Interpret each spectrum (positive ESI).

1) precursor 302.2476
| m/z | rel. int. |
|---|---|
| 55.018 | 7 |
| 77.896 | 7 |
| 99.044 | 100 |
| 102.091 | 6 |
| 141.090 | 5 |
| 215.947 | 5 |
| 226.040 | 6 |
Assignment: Small ions: 102.091 C5H12NO+, 99.044 C5H7O2+, 55.018 C3H3O+. RT = 211 s

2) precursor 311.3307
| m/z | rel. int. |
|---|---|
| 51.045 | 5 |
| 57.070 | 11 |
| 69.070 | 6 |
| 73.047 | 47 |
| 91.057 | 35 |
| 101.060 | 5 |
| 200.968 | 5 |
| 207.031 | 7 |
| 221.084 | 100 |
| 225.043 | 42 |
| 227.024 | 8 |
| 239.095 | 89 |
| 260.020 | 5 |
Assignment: Reads as siloxane background ion. RT = 202 s

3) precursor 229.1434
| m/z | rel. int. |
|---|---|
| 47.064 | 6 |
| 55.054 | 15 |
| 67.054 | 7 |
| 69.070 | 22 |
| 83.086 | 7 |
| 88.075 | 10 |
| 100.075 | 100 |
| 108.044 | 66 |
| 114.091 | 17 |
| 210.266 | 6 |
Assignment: Best ion formula, uncertain: C12H21O4+. Another ion of the same compound would help confirm this. Some main peaks are unassigned, so the spectrum may be mixed. RT = 209 s

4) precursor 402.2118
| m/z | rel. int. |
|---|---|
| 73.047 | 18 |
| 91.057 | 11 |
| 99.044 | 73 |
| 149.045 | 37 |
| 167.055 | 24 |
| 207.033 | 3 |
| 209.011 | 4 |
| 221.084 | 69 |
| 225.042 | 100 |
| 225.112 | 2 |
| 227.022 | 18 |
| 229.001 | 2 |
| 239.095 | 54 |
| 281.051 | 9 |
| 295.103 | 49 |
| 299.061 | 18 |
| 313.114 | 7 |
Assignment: Reads as siloxane background ion. RT = 201 s

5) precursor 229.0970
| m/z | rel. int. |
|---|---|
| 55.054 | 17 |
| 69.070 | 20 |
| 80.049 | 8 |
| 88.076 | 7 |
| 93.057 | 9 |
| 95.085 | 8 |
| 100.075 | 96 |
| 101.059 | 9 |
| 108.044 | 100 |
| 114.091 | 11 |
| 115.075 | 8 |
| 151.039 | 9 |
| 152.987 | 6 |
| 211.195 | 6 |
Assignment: Best ion formula, uncertain: C13H13N2O2+. This scan alone may not settle the call. RT = 203 s.
Peak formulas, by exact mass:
55.054: C4H7+ loss of C9H6N2O2
69.070: C5H9+ loss of C8H4N2O2
80.049: C5H6N+ loss of C8H7NO2
101.059: C5H9O2+ loss of C8H4N2
108.044: C6H6NO+ loss of C7H7NO

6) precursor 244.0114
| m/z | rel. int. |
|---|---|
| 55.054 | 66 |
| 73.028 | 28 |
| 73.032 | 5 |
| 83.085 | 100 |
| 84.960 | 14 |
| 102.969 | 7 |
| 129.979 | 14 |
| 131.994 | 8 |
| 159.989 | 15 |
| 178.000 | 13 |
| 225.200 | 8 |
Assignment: Small ions: 73.028 C3H5O2+. RT = 217 s

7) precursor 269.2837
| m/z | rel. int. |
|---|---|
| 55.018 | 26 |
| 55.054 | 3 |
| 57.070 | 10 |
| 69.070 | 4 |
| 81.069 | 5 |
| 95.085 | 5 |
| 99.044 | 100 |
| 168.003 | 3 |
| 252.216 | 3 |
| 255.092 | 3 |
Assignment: Best ion formula, uncertain: C18H37O+. Some main peaks are unassigned, so the spectrum may be mixed. RT = 203 s

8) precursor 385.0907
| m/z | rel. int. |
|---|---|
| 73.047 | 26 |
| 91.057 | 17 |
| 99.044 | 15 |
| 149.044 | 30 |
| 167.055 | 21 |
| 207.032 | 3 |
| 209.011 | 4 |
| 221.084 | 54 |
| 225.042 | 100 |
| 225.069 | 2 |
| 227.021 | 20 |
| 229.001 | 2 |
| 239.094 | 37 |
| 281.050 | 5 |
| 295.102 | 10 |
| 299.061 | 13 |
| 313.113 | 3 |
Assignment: Reads as siloxane background ion. RT = 227 s

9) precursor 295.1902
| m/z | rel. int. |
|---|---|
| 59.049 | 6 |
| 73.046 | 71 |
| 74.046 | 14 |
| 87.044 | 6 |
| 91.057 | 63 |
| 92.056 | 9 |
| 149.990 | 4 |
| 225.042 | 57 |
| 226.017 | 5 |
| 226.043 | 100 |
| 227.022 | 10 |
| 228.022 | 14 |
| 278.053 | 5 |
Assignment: Likely magnesium adduct ion: MgC11H31N2O3S+. RT = 205 s

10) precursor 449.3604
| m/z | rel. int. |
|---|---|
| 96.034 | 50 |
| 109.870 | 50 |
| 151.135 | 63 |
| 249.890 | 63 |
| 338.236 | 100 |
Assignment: Ion formula C26H50NaO4+; adduct and structure open. Another ion of the same compound would help confirm this. Some main peaks are unassigned, so the spectrum may be mixed. RT = 222 s

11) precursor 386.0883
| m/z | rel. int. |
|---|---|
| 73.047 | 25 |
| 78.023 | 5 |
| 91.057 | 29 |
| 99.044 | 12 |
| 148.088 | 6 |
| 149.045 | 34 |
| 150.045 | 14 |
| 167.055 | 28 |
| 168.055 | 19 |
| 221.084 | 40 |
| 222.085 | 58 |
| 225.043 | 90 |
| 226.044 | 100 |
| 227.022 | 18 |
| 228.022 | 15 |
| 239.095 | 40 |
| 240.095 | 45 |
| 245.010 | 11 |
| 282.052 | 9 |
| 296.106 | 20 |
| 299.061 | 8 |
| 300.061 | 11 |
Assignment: Small ions: 168.055 C10H6N3+, 99.044 C5H7O2+. RT = 215 s

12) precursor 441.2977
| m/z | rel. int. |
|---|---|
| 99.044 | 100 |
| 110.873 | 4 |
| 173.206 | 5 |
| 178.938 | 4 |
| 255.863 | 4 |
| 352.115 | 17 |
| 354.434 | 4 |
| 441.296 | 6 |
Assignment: Tentatively Maxacalcitol, C=C1C(=CC=C2CCCC3(C)C2CCC3C(C)OCCC(C)(C)O)CC(O)CC1O (C26H42O4, [M+Na]+). RT = 206 s.
Candidates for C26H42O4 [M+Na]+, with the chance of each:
Maxacalcitol, C=C1C(=CC=C2CCCC3(C)C2CCC3C(C)OCCC(C)(C)O)CC(O)CC1O, p=0.64
not listed, p=0.36
Peak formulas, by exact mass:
99.044: C5H7O2+
441.296: precursor

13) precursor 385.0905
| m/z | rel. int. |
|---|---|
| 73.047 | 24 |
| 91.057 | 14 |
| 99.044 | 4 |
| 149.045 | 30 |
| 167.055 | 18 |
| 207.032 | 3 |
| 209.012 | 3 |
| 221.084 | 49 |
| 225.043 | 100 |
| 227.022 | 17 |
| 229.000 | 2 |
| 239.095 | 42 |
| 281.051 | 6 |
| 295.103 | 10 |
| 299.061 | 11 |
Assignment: Reads as siloxane background ion. RT = 203 s

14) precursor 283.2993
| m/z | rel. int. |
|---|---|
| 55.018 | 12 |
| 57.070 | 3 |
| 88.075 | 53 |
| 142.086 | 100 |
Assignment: Small ions: 55.018 C3H3O+. RT = 201 s

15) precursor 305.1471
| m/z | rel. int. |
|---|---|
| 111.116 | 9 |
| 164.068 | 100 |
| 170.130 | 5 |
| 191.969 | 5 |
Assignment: Best ion formula, uncertain: C14H22N2NaO4+. RT = 215 s.
Peak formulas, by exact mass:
111.116: C8H15+ loss of C6H7N2NaO4
164.068: C7H11NNaO2+ loss of C7H11NO2

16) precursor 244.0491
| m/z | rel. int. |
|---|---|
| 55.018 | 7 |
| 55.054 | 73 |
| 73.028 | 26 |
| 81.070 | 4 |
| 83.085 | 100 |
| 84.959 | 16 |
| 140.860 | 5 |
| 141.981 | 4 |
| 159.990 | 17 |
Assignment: Ranked ion formulas (unconfirmed): C6H14NO7S+ (score 0.08, explains 80%). Small ions: 83.085 C6H11+, 73.028 C3H5O2+, 55.054 C4H7+, 55.018 C3H3O+. RT = 215 s

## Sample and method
Organism: Homo sapiens
Instrument: Orbitrap Eclipse
Preparation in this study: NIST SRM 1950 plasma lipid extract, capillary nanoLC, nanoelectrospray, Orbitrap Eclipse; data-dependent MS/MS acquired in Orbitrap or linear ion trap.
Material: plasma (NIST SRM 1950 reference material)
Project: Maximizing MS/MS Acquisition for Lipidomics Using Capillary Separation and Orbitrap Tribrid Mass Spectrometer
Tags: lipidomics, nanoLC, tribrid instrument
